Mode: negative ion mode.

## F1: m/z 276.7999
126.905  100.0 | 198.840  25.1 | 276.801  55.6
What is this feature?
Likely inorganic or metal-containing ion. A better scan would help confirm this. Confidence 0.78. Retention time: 39 s.

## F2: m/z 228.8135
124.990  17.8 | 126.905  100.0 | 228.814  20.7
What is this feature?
Likely inorganic or metal-containing ion. Confidence 0.80. Retention time: 36 s.

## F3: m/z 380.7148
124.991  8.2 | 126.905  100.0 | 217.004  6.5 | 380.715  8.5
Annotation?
Likely inorganic or metal-containing ion. A better scan would help confirm this. Confidence 0.78. Retention time: 34 s.

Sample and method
Source: Asparagopsis taxiformis
Acquired on: Bruker timsTOF
Sampling year: 2023
Extract: crude extract
Time: Winter
Material: gametophyte thalli
Run details: temp: 17; chromatography: Reversed phase; Phenomenex Kinetex C18 (50 x 2.1mm,1.7um)
Study: Seasonal Signatures in Asparagopsis taxiformis (Rhodophyta) Holobiont: Linking Epiphytic Microbial Communities, Metabolite Profiles, and Bioactivity
